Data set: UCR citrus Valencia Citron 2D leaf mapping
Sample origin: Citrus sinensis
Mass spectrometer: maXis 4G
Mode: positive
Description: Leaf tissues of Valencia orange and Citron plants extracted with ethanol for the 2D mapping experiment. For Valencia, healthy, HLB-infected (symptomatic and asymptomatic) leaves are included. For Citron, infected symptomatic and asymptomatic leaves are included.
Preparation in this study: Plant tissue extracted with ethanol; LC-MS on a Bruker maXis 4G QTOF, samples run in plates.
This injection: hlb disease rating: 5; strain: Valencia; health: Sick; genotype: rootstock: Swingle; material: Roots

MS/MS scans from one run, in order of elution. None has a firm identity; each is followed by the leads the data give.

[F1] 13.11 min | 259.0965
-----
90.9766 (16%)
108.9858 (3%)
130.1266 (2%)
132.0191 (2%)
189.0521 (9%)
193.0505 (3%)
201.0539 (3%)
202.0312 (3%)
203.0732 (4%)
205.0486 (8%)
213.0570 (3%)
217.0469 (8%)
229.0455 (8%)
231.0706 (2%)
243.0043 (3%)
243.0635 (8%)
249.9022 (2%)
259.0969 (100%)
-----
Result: Composition C15H15O4+; not identified further.

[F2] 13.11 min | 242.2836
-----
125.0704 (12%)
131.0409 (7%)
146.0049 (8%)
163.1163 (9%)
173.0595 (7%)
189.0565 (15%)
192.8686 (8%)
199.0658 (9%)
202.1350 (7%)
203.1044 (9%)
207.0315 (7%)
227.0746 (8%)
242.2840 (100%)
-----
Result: Ion formula probably C16H36N+. A better scan would help confirm this.

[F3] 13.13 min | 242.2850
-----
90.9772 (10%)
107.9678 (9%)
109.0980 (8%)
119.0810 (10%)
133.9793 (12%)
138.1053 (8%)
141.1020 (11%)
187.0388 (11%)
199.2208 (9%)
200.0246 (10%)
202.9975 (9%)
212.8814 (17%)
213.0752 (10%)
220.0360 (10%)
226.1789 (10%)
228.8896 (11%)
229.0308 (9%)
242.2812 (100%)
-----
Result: Composition C16H36N+; not identified further. A better scan would help confirm this.

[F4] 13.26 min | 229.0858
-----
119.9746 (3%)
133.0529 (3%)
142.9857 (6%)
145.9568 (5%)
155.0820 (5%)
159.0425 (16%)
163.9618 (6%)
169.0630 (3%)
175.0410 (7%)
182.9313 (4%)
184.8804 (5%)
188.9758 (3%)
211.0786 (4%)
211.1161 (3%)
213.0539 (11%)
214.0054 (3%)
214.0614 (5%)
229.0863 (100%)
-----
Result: Composition C14H13O3+; not identified further.

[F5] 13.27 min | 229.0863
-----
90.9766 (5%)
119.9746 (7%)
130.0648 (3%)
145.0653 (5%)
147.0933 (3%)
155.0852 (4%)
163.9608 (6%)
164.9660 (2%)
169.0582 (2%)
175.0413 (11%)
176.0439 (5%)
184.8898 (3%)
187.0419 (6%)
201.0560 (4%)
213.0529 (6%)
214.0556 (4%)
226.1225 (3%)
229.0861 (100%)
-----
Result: Ion formula probably C14H13O3+.

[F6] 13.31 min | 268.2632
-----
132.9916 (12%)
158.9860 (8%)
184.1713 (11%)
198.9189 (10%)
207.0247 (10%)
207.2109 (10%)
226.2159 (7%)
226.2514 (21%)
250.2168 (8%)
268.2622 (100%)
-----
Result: Ion formula probably C17H34NO+. A better scan would help confirm this.

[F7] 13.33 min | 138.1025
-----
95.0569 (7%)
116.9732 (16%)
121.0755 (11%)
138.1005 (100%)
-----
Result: C7H12N3+; most likely C7H11N3 as [M+H]+. No structure assigned.

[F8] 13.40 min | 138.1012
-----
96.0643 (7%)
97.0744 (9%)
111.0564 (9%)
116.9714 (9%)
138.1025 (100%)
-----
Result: Ion formula probably C7H12N3+. A better scan would help confirm this.

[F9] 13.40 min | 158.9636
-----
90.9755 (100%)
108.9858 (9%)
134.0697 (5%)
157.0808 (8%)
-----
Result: Reads as salt cluster ion (C2H2O4Na3+). A better scan would help confirm this.

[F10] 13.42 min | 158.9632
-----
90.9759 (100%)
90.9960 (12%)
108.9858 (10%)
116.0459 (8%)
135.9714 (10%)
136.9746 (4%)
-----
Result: Likely inorganic or metal-containing ion.

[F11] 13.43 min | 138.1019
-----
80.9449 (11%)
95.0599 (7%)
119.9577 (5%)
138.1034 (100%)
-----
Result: Ion formula probably C7H12N3+. A better scan would help confirm this.

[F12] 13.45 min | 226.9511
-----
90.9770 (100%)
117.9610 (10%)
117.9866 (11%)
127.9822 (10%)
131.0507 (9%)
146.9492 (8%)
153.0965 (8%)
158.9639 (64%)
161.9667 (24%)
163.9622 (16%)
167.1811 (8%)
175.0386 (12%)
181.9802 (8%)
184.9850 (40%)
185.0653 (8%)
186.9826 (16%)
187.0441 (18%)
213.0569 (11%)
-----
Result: Likely inorganic or metal-containing ion. A better scan would help confirm this.

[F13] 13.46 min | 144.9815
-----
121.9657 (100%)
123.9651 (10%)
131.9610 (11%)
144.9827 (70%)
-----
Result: Likely inorganic or metal-containing ion.

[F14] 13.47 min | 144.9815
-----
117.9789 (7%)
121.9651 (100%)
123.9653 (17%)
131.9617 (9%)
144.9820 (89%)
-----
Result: Likely inorganic or metal-containing ion.

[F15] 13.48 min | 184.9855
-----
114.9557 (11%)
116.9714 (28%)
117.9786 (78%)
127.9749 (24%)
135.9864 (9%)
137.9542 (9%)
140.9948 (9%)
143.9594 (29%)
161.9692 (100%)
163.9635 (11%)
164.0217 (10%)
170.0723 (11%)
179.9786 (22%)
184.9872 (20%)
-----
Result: Likely inorganic or metal-containing ion.
